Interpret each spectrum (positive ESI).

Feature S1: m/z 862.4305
245.9211 25
474.1498 51
490.1441 82 C22H24N3O10+
491.1453 33
516.1551 30 C31H22N3O5+
564.1813 42
599.5056 57
600.5083 35
769.3904 22 C46H57O10+ (C4H3N3 lost)
826.4082 100 C50H56N3O8+ (2 H2O lost)
827.4100 56 C50H57N3O8+•
844.4201 74 C50H58N3O9+ (H2O lost)
845.4208 60 C50H59N3O9+•
846.4168 25
Interpretation: Tentative composition C50H60N3O10+. (p = 0.76). It comes off at 650 s.

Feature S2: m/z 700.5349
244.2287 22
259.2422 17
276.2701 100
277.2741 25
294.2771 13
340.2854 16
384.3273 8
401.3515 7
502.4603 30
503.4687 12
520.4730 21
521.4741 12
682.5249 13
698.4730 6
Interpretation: The ion is C39H74NO9+. It comes off at 578 s.

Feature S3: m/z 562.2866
121.1012 10 C9H13+
130.0864 21 C6H12NO2+
147.1167 100 C11H15+
148.0971 22 C6H14NO3+
148.1221 11
165.1275 35 C11H17O+
175.1099 8
193.1226 81 C12H17O2+
194.1267 10
304.1932 8
322.2013 46 C18H28NO4+
323.2060 11
340.2120 28 C18H30NO5+
484.2585 8
Interpretation: Tentative composition C26H44NO12+. (p = 0.72). It comes off at 214 s.

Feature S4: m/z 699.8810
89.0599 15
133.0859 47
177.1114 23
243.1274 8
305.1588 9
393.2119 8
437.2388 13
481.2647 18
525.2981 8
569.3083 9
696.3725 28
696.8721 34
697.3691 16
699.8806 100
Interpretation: Small ions: 89.0599 C4H9O2+. Often a marker: 89.0599 (polyethylene glycol unit); isomers are possible. It comes off at 269 s.

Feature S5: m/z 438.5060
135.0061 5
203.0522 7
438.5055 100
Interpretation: Tentative composition C30H64N+. A better scan would help confirm this. It comes off at 773 s.

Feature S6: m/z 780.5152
184.0737 100 C5H15NO4P+
303.2338 6
359.2563 9 C23H35O3+
639.4998 20 C41H67O5+ (C2H8NO4P lost)
640.5026 10
Interpretation: Tentative composition C43H75NO9P+. (p = 0.79). It comes off at 601 s.

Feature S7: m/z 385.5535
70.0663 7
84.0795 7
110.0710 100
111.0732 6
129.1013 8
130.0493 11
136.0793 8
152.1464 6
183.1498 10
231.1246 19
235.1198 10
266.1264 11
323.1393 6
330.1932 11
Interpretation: Small ions: 130.0493 C5H8NO3+, 110.0710 C5H8N3+. Often a marker: 110.0710 (histidine immonium); isomers are possible. It comes off at 175 s.

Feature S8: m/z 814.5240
184.0738 100 C5H15NO4P+
185.0775 8
814.5225 20 C43H77NO11P+ precursor
Interpretation: Tentative composition C43H77NO11P+. Likely class: Glycerophospholipids. (p = 0.68). It comes off at 514 s.

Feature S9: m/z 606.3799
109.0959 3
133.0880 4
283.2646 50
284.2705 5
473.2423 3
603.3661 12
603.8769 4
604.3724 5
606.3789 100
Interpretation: Ranked ion formulas (unconfirmed): C37H52NO6+ (51% of fragment height). It comes off at 503 s.

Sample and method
Source given for the study: food metagenome
MS platform: maXis
Material: food and beverage
Extract: ethanol
Method: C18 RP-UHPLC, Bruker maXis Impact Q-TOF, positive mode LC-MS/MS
Data set: Global Foodomics dataset 3500
Keywords: food
MassIVE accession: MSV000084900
